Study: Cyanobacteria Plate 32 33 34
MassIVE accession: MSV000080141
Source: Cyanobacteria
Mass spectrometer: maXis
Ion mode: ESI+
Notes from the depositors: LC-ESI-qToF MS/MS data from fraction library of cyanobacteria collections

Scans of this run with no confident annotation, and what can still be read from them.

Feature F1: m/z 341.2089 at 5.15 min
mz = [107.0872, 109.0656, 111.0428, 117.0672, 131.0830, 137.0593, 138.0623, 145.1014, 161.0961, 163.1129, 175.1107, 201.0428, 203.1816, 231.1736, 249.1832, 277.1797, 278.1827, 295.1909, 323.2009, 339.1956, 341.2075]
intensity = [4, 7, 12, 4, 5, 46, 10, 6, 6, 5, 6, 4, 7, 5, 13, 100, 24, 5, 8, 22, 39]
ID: Best ion formula, uncertain: C20H30NaO3+.

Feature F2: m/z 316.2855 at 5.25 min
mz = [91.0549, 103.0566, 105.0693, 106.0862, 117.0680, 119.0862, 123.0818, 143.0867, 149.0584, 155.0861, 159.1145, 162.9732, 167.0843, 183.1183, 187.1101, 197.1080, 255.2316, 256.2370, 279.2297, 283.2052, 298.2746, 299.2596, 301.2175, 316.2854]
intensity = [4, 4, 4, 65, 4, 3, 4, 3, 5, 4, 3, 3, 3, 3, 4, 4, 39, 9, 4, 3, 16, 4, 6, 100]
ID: Tentatively N,N-bis(2-hydroxyethyl)tetradecanamide, CCCCCCCCCCCCCC(=O)N(CCO)CCO or a related isomer (C18H37NO3, [M+H]+). A better scan would help confirm this.
Candidates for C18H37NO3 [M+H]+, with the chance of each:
- 61% N,N-bis(2-hydroxyethyl)tetradecanamide, CCCCCCCCCCCCCC(=O)N(CCO)CCO
- 39% something else

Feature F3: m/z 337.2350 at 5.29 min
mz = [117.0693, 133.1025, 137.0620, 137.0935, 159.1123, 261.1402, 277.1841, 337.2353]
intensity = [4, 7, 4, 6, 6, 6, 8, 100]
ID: Best ion formula, uncertain: C18H34NaO4+. A better scan would help confirm this.

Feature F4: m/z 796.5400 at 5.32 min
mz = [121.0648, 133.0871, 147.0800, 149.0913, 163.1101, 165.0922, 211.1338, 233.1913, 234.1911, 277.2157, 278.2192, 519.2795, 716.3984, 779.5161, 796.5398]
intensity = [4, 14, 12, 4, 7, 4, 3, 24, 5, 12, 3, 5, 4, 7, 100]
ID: Best ion formula, uncertain: C40H78NO14+. Another ion of the same compound would help confirm this.

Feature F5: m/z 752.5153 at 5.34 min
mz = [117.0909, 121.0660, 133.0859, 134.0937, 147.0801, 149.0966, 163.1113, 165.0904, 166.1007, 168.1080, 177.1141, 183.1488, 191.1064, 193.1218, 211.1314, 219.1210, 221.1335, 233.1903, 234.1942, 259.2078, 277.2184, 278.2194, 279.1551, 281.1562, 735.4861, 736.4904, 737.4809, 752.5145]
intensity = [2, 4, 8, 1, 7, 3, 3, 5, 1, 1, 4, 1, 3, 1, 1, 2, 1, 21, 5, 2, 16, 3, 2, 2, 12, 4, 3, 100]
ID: Likely formula C38H70O13 ([M+NH4]+, ion C38H74NO13+).
Candidates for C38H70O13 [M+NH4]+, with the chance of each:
- 51% CC(C)(C)CC(C)(C)c1ccc(OCCOCCOCCOCCOCCOCCOCCOCCOCCOCCOCCOCCO)cc1
- 15% CCCCCCCCc1ccc(OCCOCCOCCOCCOCCOCCOCCOCCOCCOCCOCCOCCO)cc1
- 34% something else

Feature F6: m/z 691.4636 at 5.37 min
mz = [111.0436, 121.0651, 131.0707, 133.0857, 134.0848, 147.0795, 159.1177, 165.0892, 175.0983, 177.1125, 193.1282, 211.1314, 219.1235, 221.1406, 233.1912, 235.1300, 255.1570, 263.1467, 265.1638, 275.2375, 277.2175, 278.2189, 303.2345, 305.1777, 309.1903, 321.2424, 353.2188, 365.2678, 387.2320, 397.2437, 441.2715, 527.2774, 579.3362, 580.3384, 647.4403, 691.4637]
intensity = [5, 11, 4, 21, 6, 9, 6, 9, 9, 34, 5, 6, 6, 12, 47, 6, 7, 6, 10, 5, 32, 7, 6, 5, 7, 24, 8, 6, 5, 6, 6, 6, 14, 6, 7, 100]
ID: Tentatively Octoxynol-11, CC(C)(C)CC(C)(C)c1ccc(OCCOCCOCCOCCOCCOCCOCCOCCOCCOCCOCCO)cc1 or a related isomer (C36H66O12, [M+H]+).
Candidates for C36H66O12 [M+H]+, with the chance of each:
- 34% Octoxynol-11, CC(C)(C)CC(C)(C)c1ccc(OCCOCCOCCOCCOCCOCCOCCOCCOCCOCCOCCO)cc1
- 11% CCCCCCCCc1ccc(OCCOCCOCCOCCOCCOCCOCCOCCOCCOCCOCCO)cc1
- 55% something else

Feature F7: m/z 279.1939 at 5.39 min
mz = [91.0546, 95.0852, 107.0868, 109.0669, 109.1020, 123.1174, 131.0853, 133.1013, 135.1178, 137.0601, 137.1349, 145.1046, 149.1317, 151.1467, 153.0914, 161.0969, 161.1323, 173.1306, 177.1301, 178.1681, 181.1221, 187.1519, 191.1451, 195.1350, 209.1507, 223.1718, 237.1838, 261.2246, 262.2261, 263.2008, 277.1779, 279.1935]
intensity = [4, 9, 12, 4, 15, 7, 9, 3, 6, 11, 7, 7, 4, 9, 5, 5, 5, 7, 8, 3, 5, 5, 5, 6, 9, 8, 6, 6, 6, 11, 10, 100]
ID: Best ion formula, uncertain: C15H28NaO3+.
Candidates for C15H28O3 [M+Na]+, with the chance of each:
- 38% Lyngbic acid, CCCCCCCC(CC=CCCC(=O)O)OC
- 62% something else

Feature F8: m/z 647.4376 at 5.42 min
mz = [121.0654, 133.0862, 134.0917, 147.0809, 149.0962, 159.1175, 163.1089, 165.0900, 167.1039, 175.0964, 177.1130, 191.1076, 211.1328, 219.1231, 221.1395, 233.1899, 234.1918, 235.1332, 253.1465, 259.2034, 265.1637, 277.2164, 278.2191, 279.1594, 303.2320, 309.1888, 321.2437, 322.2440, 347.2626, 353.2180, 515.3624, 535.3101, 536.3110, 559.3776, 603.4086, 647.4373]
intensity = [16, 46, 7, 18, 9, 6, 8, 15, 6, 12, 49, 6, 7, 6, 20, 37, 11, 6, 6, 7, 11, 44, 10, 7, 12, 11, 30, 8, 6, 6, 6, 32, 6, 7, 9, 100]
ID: Tentatively Oxtoxynol-10, CC(C)(C)CC(C)(C)c1ccc(OCCOCCOCCOCCOCCOCCOCCOCCOCCOCCO)cc1 or a related isomer (C34H62O11, [M+H]+).
Candidates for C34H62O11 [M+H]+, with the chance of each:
- 36% Oxtoxynol-10, CC(C)(C)CC(C)(C)c1ccc(OCCOCCOCCOCCOCCOCCOCCOCCOCCOCCO)cc1
- 6% CCCCCC(C)(C)c1ccc(OCCOCCOCCOCCOCCOCCOCCOCCOCCOCCO)cc1
- 3% CCCCCCCCc1ccc(OCCOCCOCCOCCOCCOCCOCCOCCOCCOCCO)cc1
- 55% something else

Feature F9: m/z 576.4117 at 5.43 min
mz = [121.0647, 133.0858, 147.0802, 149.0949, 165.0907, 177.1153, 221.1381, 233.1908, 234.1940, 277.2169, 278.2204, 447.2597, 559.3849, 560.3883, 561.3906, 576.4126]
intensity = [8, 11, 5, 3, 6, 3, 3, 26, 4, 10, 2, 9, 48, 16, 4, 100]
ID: Likely Anapoe-X-114, CC(C)(C)CC(C)(C)c1ccc(OCCOCCOCCOCCOCCOCCOCCOCCO)cc1 (C30H54O9, [M+NH4]+). Likely class: Benzene and substituted derivatives.
Candidates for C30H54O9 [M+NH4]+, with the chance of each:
- 73% Anapoe-X-114, CC(C)(C)CC(C)(C)c1ccc(OCCOCCOCCOCCOCCOCCOCCOCCO)cc1
- 4% CCCCCCCCc1ccc(OCCOCCOCCOCCOCCOCCOCCOCCO)cc1
- 23% something else

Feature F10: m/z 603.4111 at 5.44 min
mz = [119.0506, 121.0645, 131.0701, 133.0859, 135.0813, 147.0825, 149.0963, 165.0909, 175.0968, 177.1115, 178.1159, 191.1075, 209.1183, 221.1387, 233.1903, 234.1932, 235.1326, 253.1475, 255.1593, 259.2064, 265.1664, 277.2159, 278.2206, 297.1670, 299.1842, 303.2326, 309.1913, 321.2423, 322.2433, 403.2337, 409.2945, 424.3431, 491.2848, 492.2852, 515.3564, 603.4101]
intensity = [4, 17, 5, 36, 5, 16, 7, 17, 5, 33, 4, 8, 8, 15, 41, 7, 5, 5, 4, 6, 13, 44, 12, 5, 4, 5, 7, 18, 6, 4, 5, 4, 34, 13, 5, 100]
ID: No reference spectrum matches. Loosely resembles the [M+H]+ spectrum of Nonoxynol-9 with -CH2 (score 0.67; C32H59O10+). No confident formula. Low-mass fragments fit 149.0963 C10H13O+, 135.0813 C9H11O+.

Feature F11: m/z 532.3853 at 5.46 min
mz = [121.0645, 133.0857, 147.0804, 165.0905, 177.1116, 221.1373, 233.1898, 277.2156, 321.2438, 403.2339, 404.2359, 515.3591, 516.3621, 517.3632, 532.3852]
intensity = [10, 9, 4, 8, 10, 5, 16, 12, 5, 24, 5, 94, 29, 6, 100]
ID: Likely CC(C)(C)CC(C)(C)c1ccc(OCCOCCOCCOCCOCCOCCOCCO)cc1 (C28H50O8, [M+NH4]+). Likely class: Benzene and substituted derivatives.
Candidates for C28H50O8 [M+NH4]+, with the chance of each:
- 75% CC(C)(C)CC(C)(C)c1ccc(OCCOCCOCCOCCOCCOCCOCCO)cc1
- 4% CCCCCC(C)(C)c1ccc(OCCOCCOCCOCCOCCOCCOCCO)cc1
- 21% something else

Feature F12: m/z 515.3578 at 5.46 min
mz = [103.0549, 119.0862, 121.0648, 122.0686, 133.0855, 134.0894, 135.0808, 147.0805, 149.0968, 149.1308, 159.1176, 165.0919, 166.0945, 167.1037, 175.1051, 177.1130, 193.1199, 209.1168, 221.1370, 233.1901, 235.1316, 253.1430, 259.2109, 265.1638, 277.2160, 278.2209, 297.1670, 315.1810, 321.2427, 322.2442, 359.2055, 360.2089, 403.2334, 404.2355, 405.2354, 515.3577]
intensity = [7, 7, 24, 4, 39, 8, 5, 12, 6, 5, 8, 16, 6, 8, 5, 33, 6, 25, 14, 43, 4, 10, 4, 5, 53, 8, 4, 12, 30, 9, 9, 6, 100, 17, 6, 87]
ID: [M+H]+ of C28H50O8; best candidate, uncertain: CC(C)(C)CC(C)(C)c1ccc(OCCOCCOCCOCCOCCOCCOCCO)cc1. Likely class: Benzene and substituted derivatives.
Candidates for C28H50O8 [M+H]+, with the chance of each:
- 62% CC(C)(C)CC(C)(C)c1ccc(OCCOCCOCCOCCOCCOCCOCCO)cc1
- 38% something else

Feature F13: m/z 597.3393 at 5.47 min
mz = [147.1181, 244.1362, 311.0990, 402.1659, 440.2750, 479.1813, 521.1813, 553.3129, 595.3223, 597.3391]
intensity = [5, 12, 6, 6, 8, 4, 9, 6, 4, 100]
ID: Best ion formula, uncertain: C30H54KO9+. Another ion of the same compound would help confirm this.

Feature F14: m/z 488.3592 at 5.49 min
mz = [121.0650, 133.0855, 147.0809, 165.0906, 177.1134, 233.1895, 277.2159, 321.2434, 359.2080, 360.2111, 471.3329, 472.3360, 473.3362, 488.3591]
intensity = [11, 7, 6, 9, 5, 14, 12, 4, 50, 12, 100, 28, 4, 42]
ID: Likely CC(C)(C)CC(C)(C)c1ccc(OCCOCCOCCOCCOCCOCCO)cc1 (C26H46O7, [M+NH4]+). Likely class: Benzene and substituted derivatives.
Candidates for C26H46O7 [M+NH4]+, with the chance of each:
- 76% CC(C)(C)CC(C)(C)c1ccc(OCCOCCOCCOCCOCCOCCO)cc1
- 24% something else

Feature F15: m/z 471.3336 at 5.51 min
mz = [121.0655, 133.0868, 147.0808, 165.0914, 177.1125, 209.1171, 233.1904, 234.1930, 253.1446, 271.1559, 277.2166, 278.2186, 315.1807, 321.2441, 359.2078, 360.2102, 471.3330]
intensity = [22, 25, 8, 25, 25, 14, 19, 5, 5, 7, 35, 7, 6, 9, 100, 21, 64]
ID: [M+H]+ of C26H46O7; best candidate, uncertain: CC(C)(C)CC(C)(C)c1ccc(OCCOCCOCCOCCOCCOCCO)cc1. Likely class: Benzene and substituted derivatives.
Candidates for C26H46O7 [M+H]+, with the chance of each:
- 60% CC(C)(C)CC(C)(C)c1ccc(OCCOCCOCCOCCOCCOCCO)cc1
- 40% something else
